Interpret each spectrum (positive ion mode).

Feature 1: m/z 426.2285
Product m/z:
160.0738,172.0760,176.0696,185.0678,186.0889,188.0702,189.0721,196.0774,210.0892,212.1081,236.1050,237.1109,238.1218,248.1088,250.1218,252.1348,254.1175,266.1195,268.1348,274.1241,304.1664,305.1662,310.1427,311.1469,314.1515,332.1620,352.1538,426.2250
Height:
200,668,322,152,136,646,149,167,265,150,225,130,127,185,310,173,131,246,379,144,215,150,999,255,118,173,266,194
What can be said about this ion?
Ion C25H32NO5+, likely [M+H]+ of C25H31NO5; structure open. (p = 0.79). RT = 304 s.
Fragment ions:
- 172.0760 = C11H10NO+
- 176.0696 = C10H10NO2+
- 188.0702 = C11H10NO2+
- 196.0774 = C13H10NO+
- 212.1081 = C14H14NO+
- 237.1109 = C13H17O4+
- 238.1218 = C16H16NO+
- 248.1088 = C17H14NO+
- 250.1218 = C17H16NO+
- 254.1175 = C16H16NO2+
- 266.1195 = C17H16NO2+
- 268.1348 = C17H18NO2+
- 310.1427 = C19H20NO3+
- 352.1538 = C21H22NO4+ (C4H10O lost)
- 426.2250 = C25H32NO5+ (precursor)

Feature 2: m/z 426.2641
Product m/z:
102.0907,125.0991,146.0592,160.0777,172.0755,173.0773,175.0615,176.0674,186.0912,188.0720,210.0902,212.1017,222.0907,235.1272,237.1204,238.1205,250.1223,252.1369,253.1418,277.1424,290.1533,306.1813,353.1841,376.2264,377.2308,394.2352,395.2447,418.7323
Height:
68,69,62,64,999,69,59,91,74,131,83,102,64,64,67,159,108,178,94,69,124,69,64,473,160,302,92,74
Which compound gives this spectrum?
Ion C26H36NO4+, likely [M+H]+ of C26H35NO4; structure open. (p = 0.79). RT = 301 s.
Fragment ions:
- 102.0907 = C5H12NO+
- 146.0592 = C9H8NO+
- 160.0777 = C10H10NO+
- 172.0755 = C11H10NO+
- 186.0912 = C12H12NO+
- 188.0720 = C11H10NO2+
- 210.0902 = C14H12NO+
- 222.0907 = C15H12NO+
- 250.1223 = C17H16NO+
- 252.1369 = C17H18NO+
- 253.1418 = C14H21O4+
- 277.1424 = C16H21O4+
- 376.2264 = C25H30NO2+ (CH6O2 lost)
- 394.2352 = C25H32NO3+ (CH4O lost)
Chance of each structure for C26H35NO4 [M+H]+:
- 0.49 Diprenorphine, COC12CCC3(CC1C(C)(C)O)C1Cc4ccc(O)c5c4C3(CCN1CC1CC1)C2O5
- 0.05 CCCC(C)(O)C1CC23C=CC1(OC)C1(C)Oc4c(O)ccc5c4C21CCN(C)C3C5
- 0.46 something else

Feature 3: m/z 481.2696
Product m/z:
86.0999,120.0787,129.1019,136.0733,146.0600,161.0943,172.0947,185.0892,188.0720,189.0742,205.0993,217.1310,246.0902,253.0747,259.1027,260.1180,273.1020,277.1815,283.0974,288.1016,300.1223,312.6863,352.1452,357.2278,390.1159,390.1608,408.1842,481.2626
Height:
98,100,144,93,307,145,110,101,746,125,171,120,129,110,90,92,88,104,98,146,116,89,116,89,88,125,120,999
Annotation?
Tentative formulas, best first: C28H37N2O5+, score 0.11. RT = 297 s

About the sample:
Source given for the study: environmental samples
Instrument: maXis
Study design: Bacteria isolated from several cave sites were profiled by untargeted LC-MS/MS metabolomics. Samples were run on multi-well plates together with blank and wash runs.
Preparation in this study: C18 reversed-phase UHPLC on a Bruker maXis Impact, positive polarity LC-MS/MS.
Material: bacterial isolate
Setting: cave
Study: Cave Bacteria Metabolic Profiling
MassIVE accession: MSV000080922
